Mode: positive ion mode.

{"id": "F1", "parentMz": 727.3423, "charge": "1+", "peaks": [[114.055, 9, "C5H8NO2+"], [121.065, 20, "C8H9O+"], [138.053, 17, "C5H9NNaO2+"], [181.827, 10], [197.090, 19, "C7H14N2NaO3+"], [205.095, 42, "C9H14N2NaO2+"], [207.074, 21, "C8H12N2NaO3+"], [209.089, 10, "C8H14N2NaO3+"], [219.074, 11], [248.137, 31, "C11H19N3NaO2+"], [274.118, 9], [276.133, 12, "C12H19N3NaO3+"], [292.126, 22], [294.142, 100, "C12H21N3NaO4+"], [302.147, 11, "C11H20N5O5+"], [317.158, 26], [331.140, 14, "C16H19N4O4+"], [363.162, 49, "C12H23N6O7+"], [377.147, 43], [389.179, 14], [391.195, 210], [428.194, 21], [460.217, 75, "C20H31N5NaO6+"], [474.200, 141], [487.231, 23], [513.247, 48], [540.262, 10], [541.241, 64], [558.269, 27, "C29H37N5NaO5+"], [559.254, 23, "C29H36N4NaO6+"], [584.284, 178, "C31H39N5NaO5+"], [630.289, 174, "C32H41N5NaO7+ (C5H7NO lost)"], [683.355, 18, "C36H48N6NaO6+ (CO2 lost)"], [699.349, 33, "C36H48N6NaO7+ (CO lost)"], [722.623, 9], [727.342, 999, "precursor"]]}
Tentatively Antibiotic A-54556B, CC=CC=CC=CC(=O)NC(Cc1ccccc1)C(=O)NC1COC(=O)C2CCCN2C(=O)C(C)NC(=O)C(C)N(C)C(=O)C2CCCN2C1=O or a related isomer (C37H48N6O8, [M+Na]+). Estimated probability 0.62. Retention 10.7 min.
Possible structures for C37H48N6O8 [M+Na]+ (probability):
- 62% Antibiotic A-54556B, CC=CC=CC=CC(=O)NC(Cc1ccccc1)C(=O)NC1COC(=O)C2CCCN2C(=O)C(C)NC(=O)C(C)N(C)C(=O)C2CCCN2C1=O
- 38% none of these

{"id": "F2", "parentMz": 732.3012, "charge": "1+", "peaks": [[79.055, 31], [91.055, 99, "C7H7+"], [93.070, 27], [95.050, 25], [105.034, 999, "C7H5O+"], [105.070, 67, "C8H9+"], [107.086, 25], [118.065, 101, "C8H8N+"], [119.050, 43, "C8H7O+"], [119.086, 30], [121.065, 63, "C8H9O+"], [121.101, 37], [122.060, 492, "C7H8NO+"], [123.081, 24], [131.086, 28], [133.065, 139, "C9H9O+"], [133.101, 180, "C10H13+"], [136.075, 26], [147.080, 49, "C10H11O+"], [149.060, 44, "C9H9O2+"], [149.096, 43, "C10H13O+"], [151.076, 39], [151.112, 31], [159.081, 25], [161.060, 34], [161.096, 27], [195.117, 31], [211.111, 26], [219.176, 26], [235.148, 29], [240.102, 179, "C15H14NO2+"], [263.143, 41, "C19H19O+"], [268.096, 51, "C16H14NO3+"], [281.154, 44, "C19H21O2+"], [286.107, 114, "C16H16NO4+"], [327.159, 33]]}
Tentatively CC(=O)OC1C(=O)C2(C)C(O)CC3OCC3(OC(C)=O)C2C2CC3(C)C1=C(C)C(OC(=O)C(O)C(NC(=O)c1ccccc1)c1ccccc1)CC23O or a related isomer (C40H45NO12, [M+H]+). Likely class: Prenol lipids. Estimated probability 0.52. Retention 10.7 min.

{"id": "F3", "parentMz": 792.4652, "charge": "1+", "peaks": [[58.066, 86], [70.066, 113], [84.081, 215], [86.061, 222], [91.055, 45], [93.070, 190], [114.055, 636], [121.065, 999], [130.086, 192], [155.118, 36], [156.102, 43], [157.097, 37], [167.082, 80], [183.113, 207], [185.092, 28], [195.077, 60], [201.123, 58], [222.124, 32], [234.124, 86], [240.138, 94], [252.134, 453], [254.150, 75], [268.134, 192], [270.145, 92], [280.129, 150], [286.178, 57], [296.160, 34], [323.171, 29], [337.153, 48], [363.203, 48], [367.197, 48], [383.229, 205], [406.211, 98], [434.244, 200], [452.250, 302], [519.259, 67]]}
By mass alone: 167.082 C8H11N2O2+, 130.086 C6H12NO2+, 121.065 C8H9O+, 114.055 C5H8NO2+, 93.070 C7H9+, 86.061 C4H8NO+, 84.081 C5H10N+. Possible markers: 84.081 (lysine or pipecolate immonium). No confident formula. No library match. Retention 10.7 min.

{"id": "F4", "parentMz": 764.4341, "charge": "1+", "peaks": [[58.066, 74, "C3H8N+"], [70.066, 119, "C4H8N+"], [84.081, 165, "C5H10N+"], [86.061, 214, "C4H8NO+"], [91.055, 43, "C7H7+"], [93.070, 187, "C7H9+"], [103.055, 32], [114.055, 599, "C5H8NO2+"], [121.065, 999, "C8H9O+"], [130.087, 167, "C6H12NO2+"], [156.102, 33], [157.097, 44, "C7H13N2O2+"], [167.081, 89, "C8H11N2O2+"], [183.113, 171, "C9H15N2O2+"], [195.076, 70, "C9H11N2O3+"], [201.124, 42, "C9H17N2O3+"], [218.151, 43, "C9H20N3O3+"], [222.124, 33], [234.124, 69, "C12H16N3O2+"], [240.138, 88, "C16H18NO+"], [252.134, 402, "C12H18N3O3+"], [254.150, 59, "C12H20N3O3+"], [268.133, 163, "C17H18NO2+"], [270.146, 92], [280.130, 164, "C13H18N3O4+"], [286.177, 43], [296.160, 33], [323.172, 32], [337.155, 53, "C20H21N2O3+"], [363.203, 45, "C18H27N4O4+"], [367.197, 41], [383.228, 148, "C18H31N4O5+"], [406.213, 100, "C24H28N3O3+"], [434.246, 167], [452.251, 205, "C21H34N5O6+"], [519.260, 76]]}
Ion formula probably C40H58N7O8+. Estimated probability 0.56. Retention 10.7 min.

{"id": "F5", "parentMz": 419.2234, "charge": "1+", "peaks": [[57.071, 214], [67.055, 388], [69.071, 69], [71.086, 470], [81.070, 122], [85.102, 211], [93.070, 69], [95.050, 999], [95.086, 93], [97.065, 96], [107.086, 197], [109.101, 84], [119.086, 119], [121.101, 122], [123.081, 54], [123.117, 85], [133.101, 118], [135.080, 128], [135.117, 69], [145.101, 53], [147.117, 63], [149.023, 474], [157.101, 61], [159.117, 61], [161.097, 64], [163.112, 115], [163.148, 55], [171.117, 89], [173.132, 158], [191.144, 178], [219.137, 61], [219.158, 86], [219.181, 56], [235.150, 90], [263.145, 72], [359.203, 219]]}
Precursor loses C2H4O2 to 359.203. By mass alone: 173.132 C13H17+, 171.117 C13H15+, 163.148 C12H19+, 163.112 C11H15O+, 159.117 C12H15+, 157.101 C12H13+, 147.117 C11H15+, 145.101 C11H13+, 135.117 C10H15+, 133.101 C10H13+, 123.117 C9H15+, 123.081 C8H11O+, 121.101 C9H13+, 119.086 C9H11+, 109.101 C8H13+, 107.086 C8H11+, 97.065 C6H9O+, 95.086 C7H11+, 95.050 C6H7O+, 93.070 C7H9+, 81.070 C6H9+. No confident formula. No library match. Retention 10.7 min.

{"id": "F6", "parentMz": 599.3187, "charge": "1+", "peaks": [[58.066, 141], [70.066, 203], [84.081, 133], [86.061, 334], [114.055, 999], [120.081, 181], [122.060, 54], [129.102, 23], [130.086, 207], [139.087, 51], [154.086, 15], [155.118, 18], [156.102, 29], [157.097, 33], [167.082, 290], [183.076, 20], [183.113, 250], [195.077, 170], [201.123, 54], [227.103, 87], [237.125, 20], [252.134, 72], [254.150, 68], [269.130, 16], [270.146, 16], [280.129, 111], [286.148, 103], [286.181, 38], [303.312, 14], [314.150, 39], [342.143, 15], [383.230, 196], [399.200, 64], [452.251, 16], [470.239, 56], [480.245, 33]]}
By mass alone: 167.082 C8H11N2O2+, 139.087 C7H11N2O+, 130.086 C6H12NO2+, 122.060 C7H8NO+, 120.081 C8H10N+, 114.055 C5H8NO2+, 86.061 C4H8NO+, 84.081 C5H10N+. Possible markers: 120.081 (phenylalanine immonium). Formula candidates: C30H43N6O7+, score 0.12. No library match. Retention 10.7 min.

{"id": "F7", "parentMz": 854.3381, "charge": "1+", "peaks": [[79.055, 26], [91.055, 87, "C7H7+"], [93.070, 34], [95.050, 34], [105.034, 999, "C7H5O+"], [105.070, 48, "C8H9+"], [107.086, 24], [118.065, 62, "C8H8N+"], [119.049, 31], [119.086, 37], [121.065, 52, "C8H9O+"], [121.101, 27], [122.060, 332, "C7H8NO+"], [133.065, 54, "C9H9O+"], [133.101, 46, "C10H13+"], [147.080, 20], [149.060, 31], [149.096, 31], [159.081, 33], [161.096, 31], [193.101, 24], [195.117, 25], [206.109, 21], [209.132, 24], [211.112, 27], [221.133, 26], [223.112, 23], [235.148, 20], [237.127, 30], [239.143, 31], [240.102, 116, "C15H14NO2+"], [263.143, 40], [281.153, 35], [286.107, 46, "C16H16NO4+"], [309.148, 39], [327.160, 35]]}
[M+H]+ of C47H51NO14; best candidate, uncertain: Paclitaxel, CC(=O)OC1C(=O)C2(C)C(O)CC3OCC3(OC(C)=O)C2C(OC(=O)c2ccccc2)C2(O)CC(OC(=O)C(O)C(NC(=O)c3ccccc3)c3ccccc3)C(C)=C1C2(C)C. Estimated probability 0.53. Retention 10.7 min.
Possible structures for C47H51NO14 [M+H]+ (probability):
- 53% Paclitaxel, CC(=O)OC1C(=O)C2(C)C(O)CC3OCC3(OC(C)=O)C2C(OC(=O)c2ccccc2)C2(O)CC(OC(=O)C(O)C(NC(=O)c3ccccc3)c3ccccc3)C(C)=C1C2(C)C
- 5% CC(=O)OC1C(=O)C2(C)C(O)CC3OCC3(OC(=O)c3ccccc3)C2C(OC(C)=O)C2(O)CC(OC(=O)C(O)C(NC(=O)c3ccccc3)c3ccccc3)C(C)=C1C2(C)C
- 42% none of these

{"id": "F8", "parentMz": 315.1238, "charge": "1+", "peaks": [[83.050, 15], [145.076, 102, "C9H9N2+ (*Nc1ccc2ncccc2c1)"], [171.055, 999, "C10H7N2O+ (*C(=O)Nc1ccc2ncccc2c1)"], [315.124, 102, "precursor"]]}
[M+H]+ of C19H14N4O, probably 1,3-di(quinolin-6-yl)urea, O=C(Nc1ccc2ncccc2c1)Nc1ccc2ncccc2c1. Likely class: Quinolines and derivatives. Estimated probability 0.70. Retention 10.7 min.
Possible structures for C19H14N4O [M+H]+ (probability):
- 70% 1,3-di(quinolin-6-yl)urea, O=C(Nc1ccc2ncccc2c1)Nc1ccc2ncccc2c1
- 4% 1,3-bis(1,8-naphthyridin-2-yl)propan-2-one, O=C(Cc1ccc2cccnc2n1)Cc1ccc2cccnc2n1
- 26% none of these

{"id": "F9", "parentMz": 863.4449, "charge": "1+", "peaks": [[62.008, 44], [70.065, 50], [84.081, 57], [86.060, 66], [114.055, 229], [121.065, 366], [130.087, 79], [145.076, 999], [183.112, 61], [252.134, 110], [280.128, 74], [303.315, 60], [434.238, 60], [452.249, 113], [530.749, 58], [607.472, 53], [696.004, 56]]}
By mass alone: 145.076 C9H9N2+, 130.087 C6H12NO2+, 121.065 C8H9O+, 114.055 C5H8NO2+, 86.060 C4H8NO+, 84.081 C5H10N+. No confident formula. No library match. Retention 10.8 min.

{"id": "F10", "parentMz": 769.3898, "charge": "1+", "peaks": [[72.921, 14], [86.060, 13], [112.037, 14, "C3H7NNaO2+"], [114.055, 15, "C5H8NO2+"], [147.081, 22, "C10H11O+"], [167.081, 16, "C8H11N2O2+"], [197.091, 23], [205.095, 81, "C9H14N2NaO2+"], [207.074, 52, "C8H12N2NaO3+"], [219.150, 39, "C13H19N2O+"], [219.175, 16, "C15H23O+"], [248.137, 22, "C11H19N3NaO2+"], [274.119, 14, "C14H16N3O3+"], [292.127, 40, "C12H19N3NaO4+"], [294.143, 200, "C12H21N3NaO4+"], [317.159, 16], [357.158, 19, "C21H22N2NaO2+"], [361.223, 16], [363.164, 139, "C15H24N4NaO5+"], [403.164, 89], [407.227, 181, "C18H32N4NaO5+"], [422.172, 19], [454.210, 24], [472.171, 13, "C23H26N3O8+"], [476.250, 55, "C23H34N5O6+"], [500.216, 269], [510.232, 14, "C24H33N5NaO6+"], [539.264, 66], [567.258, 154], [578.260, 17, "C28H37N5NaO7+"], [584.284, 18, "C31H39N5NaO5+"], [585.269, 59], [610.298, 90, "C30H43N4NaO8+•"], [655.323, 14], [656.306, 329, "C34H43N5NaO7+"], [769.390, 999, "precursor"]]}
C40H54N6NaO8+; most likely C40H54N6O8 as [M+Na]+. No structure assigned. This ion alone may not settle the call. Estimated probability 0.72. Retention 10.8 min.

{"id": "F11", "parentMz": 747.4075, "charge": "1+", "peaks": [[58.066, 195, "C3H8N+"], [70.066, 161, "C4H8N+"], [86.061, 249, "C4H8NO+"], [86.097, 88, "C5H12N+"], [91.055, 435, "C7H7+"], [107.049, 78, "C7H7O+"], [112.076, 38], [114.055, 641, "C5H8NO2+"], [119.086, 445, "C9H11+"], [121.065, 55, "C8H9O+"], [129.102, 36], [132.058, 32], [139.087, 45, "C7H11N2O+"], [147.081, 999, "C10H11O+"], [157.097, 160, "C7H13N2O2+"], [157.133, 68, "C8H17N2O+"], [167.081, 101, "C8H11N2O2+"], [183.113, 138, "C9H15N2O2+"], [185.092, 115, "C8H13N2O3+"], [217.871, 90], [222.123, 32], [234.124, 33], [252.134, 405, "C12H18N3O3+"], [252.167, 36], [254.150, 41, "C12H20N3O3+"], [266.154, 55, "C18H20NO+"], [270.145, 357, "C12H20N3O4+"], [280.129, 47, "C13H18N3O4+"], [288.192, 57, "C13H26N3O4+"], [294.148, 68], [303.337, 37], [323.171, 43], [341.182, 52, "C15H25N4O5+"], [385.244, 101, "C18H33N4O5+"], [436.255, 286, "C21H34N5O5+"], [454.266, 262, "C21H36N5O6+"]]}
C40H55N6O8+; most likely C40H54N6O8 as [M+H]+. No structure assigned. Estimated probability 0.77. Retention 10.8 min.

{"id": "F12", "parentMz": 679.4030, "charge": "1+", "peaks": [[63.039, 6], [169.841, 8], [197.079, 39, "C8H14NaO4+"], [255.120, 28, "C11H20NaO5+"], [303.325, 6], [307.189, 10], [373.234, 7], [391.245, 26, "C21H36NaO5+"], [429.262, 60, "C24H38NaO5+"], [447.272, 532, "C24H40NaO6+"], [449.251, 18], [465.282, 63, "C24H42NaO7+"], [469.292, 37, "C27H42NaO5+"], [477.284, 10], [487.303, 220, "C27H44NaO6+"], [509.325, 8], [515.297, 6], [517.311, 9], [527.334, 51, "C30H48NaO6+"], [549.358, 17], [567.365, 171], [585.376, 80, "C33H54NaO7+ (C2H6O4 lost)"], [603.386, 24, "C33H56NaO8+ (C2H4O3 lost)"], [629.364, 6], [643.381, 69], [661.392, 293, "C35H58NaO10+ (H2O lost)"], [679.403, 999, "precursor"]]}
Tentatively Monensin B, COC(C(C)C(=O)O)C(C)C1OC2(CCC(C)(C3CCC(C)(C4OC(C5OC(O)(CO)C(C)CC5C)CC4C)O3)O2)CC(O)C1C or a related isomer (C35H60O11, [M+Na]+). Likely class: Fatty Acyls. Estimated probability 0.52. Retention 10.8 min.
Possible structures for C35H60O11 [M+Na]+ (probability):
- 25% Monensin B, COC(C(C)C(=O)O)C(C)C1OC2(CCC(C)(C3CCC(C)(C4OC(C5OC(O)(CO)C(C)CC5C)CC4C)O3)O2)CC(O)C1C
- 75% none of these

{"id": "F13", "parentMz": 705.3608, "charge": "1+", "peaks": [[58.066, 86, "C3H8N+"], [70.066, 247, "C4H8N+"], [86.061, 235, "C4H8NO+"], [91.054, 58, "C7H7+"], [93.070, 183, "C7H9+"], [114.055, 534, "C5H8NO2+"], [116.071, 125, "C5H10NO2+"], [121.065, 999, "C8H9O+"], [122.060, 27], [139.086, 34], [142.086, 26], [157.097, 56, "C7H13N2O2+"], [167.082, 91, "C8H11N2O2+"], [183.113, 137, "C9H15N2O2+"], [185.092, 26], [187.108, 40], [195.077, 48, "C9H11N2O3+"], [217.834, 49], [234.124, 69, "C12H16N3O2+"], [240.138, 88, "C16H18NO+"], [252.134, 367, "C12H18N3O3+"], [254.150, 65, "C12H20N3O3+"], [268.133, 150, "C17H18NO2+"], [270.145, 75, "C12H20N3O4+"], [272.161, 29], [280.130, 152, "C13H18N3O4+"], [282.144, 27], [337.155, 34], [349.188, 41, "C17H25N4O4+"], [353.183, 27], [369.215, 82], [406.213, 89, "C24H28N3O3+"], [420.224, 144, "C20H30N5O5+"], [434.207, 47, "C25H28N3O4+"], [438.235, 80, "C20H32N5O6+"], [519.258, 40]]}
Tentatively Antibiotic A-54556B, CC=CC=CC=CC(=O)NC(Cc1ccccc1)C(=O)NC1COC(=O)C2CCCN2C(=O)C(C)NC(=O)C(C)N(C)C(=O)C2CCCN2C1=O or a related isomer (C37H48N6O8, [M+H]+). Likely class: Peptidomimetics. Estimated probability 0.70. Retention 10.8 min.
Possible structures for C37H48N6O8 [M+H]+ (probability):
- 70% Antibiotic A-54556B, CC=CC=CC=CC(=O)NC(Cc1ccccc1)C(=O)NC1COC(=O)C2CCCN2C(=O)C(C)NC(=O)C(C)N(C)C(=O)C2CCCN2C1=O
- 30% none of these

{"id": "F14", "parentMz": 375.2164, "charge": "1+", "peaks": [[65.039, 19], [67.055, 354, "C5H7+"], [69.034, 22], [69.070, 17], [81.070, 18], [83.050, 59, "C5H7O+"], [95.050, 999, "C6H7O+"], [95.086, 44, "C7H11+"], [113.096, 19], [119.086, 52, "C9H11+"], [121.101, 38], [123.117, 20], [125.060, 25], [131.086, 22], [133.101, 50, "C10H13+"], [135.080, 26], [135.117, 24], [147.080, 21], [149.096, 20], [159.117, 32], [163.148, 24], [173.133, 105, "C13H17+"], [175.148, 61, "C13H19+"], [177.128, 53, "C12H17O+"], [186.104, 21], [191.143, 219, "C13H19O+"], [192.152, 20], [193.159, 38], [201.127, 608, "C14H17O+"], [216.864, 71], [219.139, 30], [232.977, 72], [241.195, 26], [269.190, 18], [315.196, 41, "C20H27O3+ (C2H4O2 lost)"], [375.217, 67, "precursor"]]}
[M+H-2H2O]+ of C22H34O7; probably Forskolin, C=CC1(C)CC(=O)C2(O)C(C)(O1)C(OC(C)=O)C(O)C1C(C)(C)CCC(O)C12C or a near isomer. Likely class: Prenol lipids. Estimated probability 0.72. Retention 10.8 min.
Possible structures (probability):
- 38% Forskolin, C=CC1(C)CC(=O)C2(O)C(C)(O1)C(OC(C)=O)C(O)C1C(C)(C)CCC(O)C12C as [M+H-2H2O]+
- 14% C=CC1(C)CC(=O)C2(O)C(C)(O1)C(OC(C)=O)C=C1C(C)(C)CCC(O)C12C as [M+H-H2O]+
- 11% Isoforskolin, C=CC1(C)CC(=O)C2(O)C(C)(O1)C(O)C(OC(C)=O)C1C(C)(C)CCC(O)C12C as [M+H-2H2O]+
- 37% none of these

{"id": "F15", "parentMz": 809.3066, "charge": "1+", "peaks": [[69.034, 106, "C4H5O+"], [75.045, 48, "C3H7O2+"], [79.055, 117, "C6H7+"], [83.050, 50, "C5H7O+"], [101.060, 40], [105.070, 40], [107.086, 203, "C8H11+"], [109.065, 56, "C7H9O+"], [111.081, 37], [115.076, 38], [119.086, 61, "C9H11+"], [121.101, 46, "C9H13+"], [125.060, 368, "C7H9O2+"], [135.117, 34], [143.070, 28], [145.101, 84, "C11H13+"], [147.117, 149, "C11H15+"], [157.101, 30], [159.117, 59, "C12H15+"], [163.112, 95, "C11H15O+"], [165.127, 28], [171.117, 45, "C13H15+"], [173.133, 35], [185.132, 87, "C14H17+"], [187.148, 107, "C14H19+"], [197.132, 28], [198.008, 42], [199.148, 107, "C15H19+"], [201.128, 26], [201.163, 46, "C15H21+"], [203.143, 48, "C14H19O+"], [232.977, 999, "C9H7Cl2O3+"], [239.179, 49, "C18H23+"], [257.190, 41, "C18H25O+"], [287.164, 54, "C18H23O3+"], [393.049, 44]]}
Tentatively CCc1c(Cl)c(O)c(Cl)c(O)c1C(=O)OC1C(C)OC(OCC2=CC=CCC(O)C(C)=CC(CC)C=C(C)C=C(C)C3CC(OC2=O)C(C)O3)C(OC)C1O or a related isomer (C41H54Cl2O12, [M+H]+). Estimated probability 0.51. Retention 10.8 min.
Possible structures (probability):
- 30% CCc1c(Cl)c(O)c(Cl)c(O)c1C(=O)OC1C(C)OC(OCC2=CC=CCC(O)C(C)=CC(CC)C(O)C(C)=CC(C)=CCC(C(C)O)OC2=O)C(OC)C1O as [M+H-H2O]+
- 10% CCc1c(Cl)c(O)c(Cl)c(O)c1C(=O)OC1C(C)OC(OCC2=CC=CCC(O)C(C)=CC(CC)C=C(C)C=C(C)C3CC(OC2=O)C(C)O3)C(OC)C1O as [M+H]+
- 60% none of these

{"id": "F16", "parentMz": 363.2316, "charge": "1+", "peaks": [[79.055, 303, "C6H7+"], [81.071, 164, "C6H9+"], [83.050, 182, "C5H7O+"], [93.070, 193, "C7H9+"], [95.086, 119, "C7H11+"], [105.070, 211, "C8H9+"], [107.086, 176, "C8H11+"], [109.101, 132, "C8H13+"], [119.086, 212, "C9H11+"], [121.101, 151, "C9H13+"], [131.086, 297, "C10H11+"], [133.101, 160, "C10H13+"], [143.086, 118, "C11H11+"], [145.101, 295, "C11H13+"], [147.116, 154, "C11H15+"], [157.101, 172, "C12H13+"], [159.117, 272, "C12H15+"], [169.101, 122, "C13H13+"], [171.117, 202, "C13H15+"], [173.132, 143, "C13H17+"], [183.117, 278, "C14H15+"], [185.132, 135, "C14H17+"], [187.148, 325, "C14H19+"], [195.116, 220, "C15H15+"], [197.133, 292, "C15H17+"], [207.117, 129, "C16H15+"], [209.133, 202, "C16H17+"], [210.140, 167, "C16H18+•"], [211.148, 258, "C16H19+"], [221.134, 146], [223.148, 217, "C17H19+"], [235.148, 128, "C18H19+"], [237.163, 172, "C18H21+"], [239.179, 281, "C18H23+"], [303.329, 137], [363.232, 999, "precursor"]]}
Ion formula probably C25H31O2+. Estimated probability 0.81. Retention 10.9 min.

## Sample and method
Acquired on: Q Exactive HF
Preparation in this study: Mixture of known natural product standards analysed on a Q Exactive HF with DDA MS/MS or all-ion fragmentation.
Run details: method: data dependent acquisition MS/MS (DDA), Q Exactive HF; run type: standard; material: mixture of known natural products
Data set: DDA MS/MS and AIF of a mixture of known Natural Products.
Tags: DDA, AIF, Natural Products
